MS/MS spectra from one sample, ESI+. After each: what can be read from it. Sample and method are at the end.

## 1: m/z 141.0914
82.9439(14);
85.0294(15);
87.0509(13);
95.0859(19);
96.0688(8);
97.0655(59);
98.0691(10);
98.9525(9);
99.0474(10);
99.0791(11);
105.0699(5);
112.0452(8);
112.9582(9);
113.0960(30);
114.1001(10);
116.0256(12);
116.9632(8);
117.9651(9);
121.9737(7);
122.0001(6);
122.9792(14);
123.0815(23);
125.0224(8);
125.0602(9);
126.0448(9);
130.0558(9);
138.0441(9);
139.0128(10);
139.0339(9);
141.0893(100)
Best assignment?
Losses from the precursor: H2O to 123.0815, CO to 113.0960, CH2O2 to 95.0859, C4H8 to 85.0294. By mass alone: 125.0602 C7H9O2+, 97.0655 C6H9O+, 95.0859 C7H11+, 85.0294 C4H5O2+. RT 111 s.

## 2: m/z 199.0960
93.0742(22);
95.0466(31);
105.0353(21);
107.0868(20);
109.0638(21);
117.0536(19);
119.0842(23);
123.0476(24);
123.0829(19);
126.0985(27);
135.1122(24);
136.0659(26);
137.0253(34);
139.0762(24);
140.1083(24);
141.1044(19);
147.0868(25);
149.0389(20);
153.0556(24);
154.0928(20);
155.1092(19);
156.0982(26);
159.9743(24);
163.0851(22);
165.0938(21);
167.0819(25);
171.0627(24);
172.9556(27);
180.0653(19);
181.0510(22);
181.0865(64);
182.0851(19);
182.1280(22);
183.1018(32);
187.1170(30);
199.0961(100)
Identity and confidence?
Ion formula probably C10H15O4+. Some main peaks are unassigned, so the spectrum may be mixed. RT 107 s.

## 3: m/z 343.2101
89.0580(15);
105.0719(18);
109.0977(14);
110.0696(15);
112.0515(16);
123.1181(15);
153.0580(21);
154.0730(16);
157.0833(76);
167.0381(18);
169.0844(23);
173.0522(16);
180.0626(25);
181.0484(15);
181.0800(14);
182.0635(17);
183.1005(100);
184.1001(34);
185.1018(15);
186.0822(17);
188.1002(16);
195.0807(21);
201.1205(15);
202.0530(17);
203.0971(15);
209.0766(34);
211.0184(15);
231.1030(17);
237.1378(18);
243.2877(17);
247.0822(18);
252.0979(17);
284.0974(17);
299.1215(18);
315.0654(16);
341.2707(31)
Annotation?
Ion formula probably C16H32NaO6+. A better scan would help confirm this. Some main peaks are unassigned, so the spectrum may be mixed. RT 105 s.

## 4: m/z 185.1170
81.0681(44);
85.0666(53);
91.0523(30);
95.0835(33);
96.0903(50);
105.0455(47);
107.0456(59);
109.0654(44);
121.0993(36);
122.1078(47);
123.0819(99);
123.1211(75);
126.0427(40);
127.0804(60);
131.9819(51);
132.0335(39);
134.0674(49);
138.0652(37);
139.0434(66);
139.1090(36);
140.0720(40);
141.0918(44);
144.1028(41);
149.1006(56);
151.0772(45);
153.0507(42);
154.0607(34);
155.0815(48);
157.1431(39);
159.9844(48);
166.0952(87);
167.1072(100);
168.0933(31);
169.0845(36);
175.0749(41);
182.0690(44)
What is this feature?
Composition C10H17O3+; not identified further. Some main peaks are unassigned, so the spectrum may be mixed. RT 107 s.

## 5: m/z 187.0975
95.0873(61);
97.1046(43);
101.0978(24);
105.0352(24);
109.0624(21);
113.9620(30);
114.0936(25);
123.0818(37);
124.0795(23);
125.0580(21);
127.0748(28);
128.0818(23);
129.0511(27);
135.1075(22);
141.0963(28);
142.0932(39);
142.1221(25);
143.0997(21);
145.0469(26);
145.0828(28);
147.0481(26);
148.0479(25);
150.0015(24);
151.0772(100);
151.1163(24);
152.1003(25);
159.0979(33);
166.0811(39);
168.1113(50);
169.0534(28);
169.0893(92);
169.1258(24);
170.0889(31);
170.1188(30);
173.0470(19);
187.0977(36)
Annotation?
Ion formula probably C9H15O4+. Some main peaks are unassigned, so the spectrum may be mixed. RT 111 s.

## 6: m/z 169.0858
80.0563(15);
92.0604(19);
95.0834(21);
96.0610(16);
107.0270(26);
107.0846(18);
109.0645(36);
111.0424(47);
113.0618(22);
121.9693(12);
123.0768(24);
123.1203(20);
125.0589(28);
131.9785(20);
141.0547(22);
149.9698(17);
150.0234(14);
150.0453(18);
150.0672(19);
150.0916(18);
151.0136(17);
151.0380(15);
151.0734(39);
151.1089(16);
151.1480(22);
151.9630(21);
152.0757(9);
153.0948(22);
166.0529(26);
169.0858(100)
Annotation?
Likely formula C9H12O3 ([M+H]+, ion C9H13O3+). RT 110 s.

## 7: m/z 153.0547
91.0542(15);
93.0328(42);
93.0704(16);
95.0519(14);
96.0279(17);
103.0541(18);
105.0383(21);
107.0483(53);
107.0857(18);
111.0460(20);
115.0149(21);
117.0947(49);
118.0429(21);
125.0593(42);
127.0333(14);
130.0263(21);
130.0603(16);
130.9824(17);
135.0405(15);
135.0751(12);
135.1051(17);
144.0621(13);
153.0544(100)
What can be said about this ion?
Likely formula C8H8O3 ([M+H]+, ion C8H9O3+). RT 104 s.

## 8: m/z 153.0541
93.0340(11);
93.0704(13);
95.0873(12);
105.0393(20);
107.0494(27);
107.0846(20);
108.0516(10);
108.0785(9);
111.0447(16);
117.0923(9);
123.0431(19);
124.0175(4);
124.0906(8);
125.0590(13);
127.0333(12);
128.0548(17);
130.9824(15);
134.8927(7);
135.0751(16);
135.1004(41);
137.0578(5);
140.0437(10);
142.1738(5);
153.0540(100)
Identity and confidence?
Ion formula probably C8H9O3+. RT 111 s.

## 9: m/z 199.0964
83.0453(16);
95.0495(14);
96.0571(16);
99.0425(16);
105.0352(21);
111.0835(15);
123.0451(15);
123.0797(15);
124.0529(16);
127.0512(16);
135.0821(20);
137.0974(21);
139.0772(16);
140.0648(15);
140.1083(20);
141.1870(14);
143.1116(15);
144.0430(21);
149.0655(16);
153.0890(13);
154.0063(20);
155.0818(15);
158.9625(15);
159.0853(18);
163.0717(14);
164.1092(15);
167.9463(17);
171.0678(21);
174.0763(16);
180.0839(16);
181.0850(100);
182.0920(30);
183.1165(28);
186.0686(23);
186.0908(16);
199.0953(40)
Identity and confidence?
Ion formula probably C10H15O4+. A better scan would help confirm this. RT 110 s.

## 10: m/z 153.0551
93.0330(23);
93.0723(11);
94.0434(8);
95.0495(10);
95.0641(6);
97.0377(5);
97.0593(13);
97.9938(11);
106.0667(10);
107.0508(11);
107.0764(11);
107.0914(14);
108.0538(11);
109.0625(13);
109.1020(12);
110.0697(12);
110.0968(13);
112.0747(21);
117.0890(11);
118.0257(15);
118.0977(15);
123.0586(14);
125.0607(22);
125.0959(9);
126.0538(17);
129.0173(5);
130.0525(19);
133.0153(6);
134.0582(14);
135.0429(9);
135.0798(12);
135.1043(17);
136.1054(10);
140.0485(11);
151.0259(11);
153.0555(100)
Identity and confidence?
Composition C8H9O3+; not identified further. Some main peaks are unassigned, so the spectrum may be mixed. RT 107 s.

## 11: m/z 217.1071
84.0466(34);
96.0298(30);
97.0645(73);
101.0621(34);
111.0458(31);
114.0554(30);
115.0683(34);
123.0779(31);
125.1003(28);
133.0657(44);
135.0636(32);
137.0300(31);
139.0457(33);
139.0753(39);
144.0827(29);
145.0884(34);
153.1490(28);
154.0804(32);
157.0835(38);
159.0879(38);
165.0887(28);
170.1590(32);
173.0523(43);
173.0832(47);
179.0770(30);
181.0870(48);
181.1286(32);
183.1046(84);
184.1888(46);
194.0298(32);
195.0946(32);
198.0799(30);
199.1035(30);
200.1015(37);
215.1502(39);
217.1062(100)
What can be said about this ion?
Ion formula probably C10H17O5+. This ion alone may not settle the call. Some main peaks are unassigned, so the spectrum may be mixed. RT 106 s.

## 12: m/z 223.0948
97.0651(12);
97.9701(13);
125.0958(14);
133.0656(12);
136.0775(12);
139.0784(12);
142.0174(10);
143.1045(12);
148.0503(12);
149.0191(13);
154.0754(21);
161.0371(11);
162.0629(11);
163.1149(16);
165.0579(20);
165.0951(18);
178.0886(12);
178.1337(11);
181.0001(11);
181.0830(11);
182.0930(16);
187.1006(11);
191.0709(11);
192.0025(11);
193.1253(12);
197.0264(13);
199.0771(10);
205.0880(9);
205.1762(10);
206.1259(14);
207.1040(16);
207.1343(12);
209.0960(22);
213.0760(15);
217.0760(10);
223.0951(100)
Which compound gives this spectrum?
Ion formula probably C10H16NaO4+. A better scan would help confirm this. Some main peaks are unassigned, so the spectrum may be mixed. RT 104 s.

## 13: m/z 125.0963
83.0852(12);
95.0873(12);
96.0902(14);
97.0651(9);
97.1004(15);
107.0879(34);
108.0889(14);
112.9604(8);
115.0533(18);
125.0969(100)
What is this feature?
Likely formula C8H12O ([M+H]+, ion C8H13O+). RT 105 s.

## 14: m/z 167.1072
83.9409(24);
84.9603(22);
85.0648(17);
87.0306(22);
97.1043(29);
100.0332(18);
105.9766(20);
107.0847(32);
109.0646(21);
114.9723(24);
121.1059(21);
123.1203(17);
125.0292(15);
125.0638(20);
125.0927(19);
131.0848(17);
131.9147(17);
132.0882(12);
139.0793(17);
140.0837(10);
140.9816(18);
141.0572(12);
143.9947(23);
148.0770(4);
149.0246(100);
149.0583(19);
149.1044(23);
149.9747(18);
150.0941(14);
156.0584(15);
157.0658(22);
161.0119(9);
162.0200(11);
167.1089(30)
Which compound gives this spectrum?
Ion formula probably C10H15O2+. Some main peaks are unassigned, so the spectrum may be mixed. RT 109 s.

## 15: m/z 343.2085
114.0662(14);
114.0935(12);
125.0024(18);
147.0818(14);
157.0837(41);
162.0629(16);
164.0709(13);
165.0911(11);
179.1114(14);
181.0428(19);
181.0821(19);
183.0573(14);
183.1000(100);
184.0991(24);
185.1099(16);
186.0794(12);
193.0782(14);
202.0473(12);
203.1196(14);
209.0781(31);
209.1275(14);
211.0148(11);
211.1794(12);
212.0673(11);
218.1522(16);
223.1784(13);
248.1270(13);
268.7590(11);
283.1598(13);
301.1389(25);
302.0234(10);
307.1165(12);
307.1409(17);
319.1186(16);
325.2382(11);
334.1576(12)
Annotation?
Ion formula probably C16H32NaO6+. A better scan would help confirm this. Some main peaks are unassigned, so the spectrum may be mixed. RT 102 s.

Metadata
Listed for the study as a whole: Homo sapiens, environmental samples
MS platform: maXis
Preparation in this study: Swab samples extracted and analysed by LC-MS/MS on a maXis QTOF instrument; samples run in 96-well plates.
Material: house floor surface
Data set: Amazon skin and environmental samples
Repository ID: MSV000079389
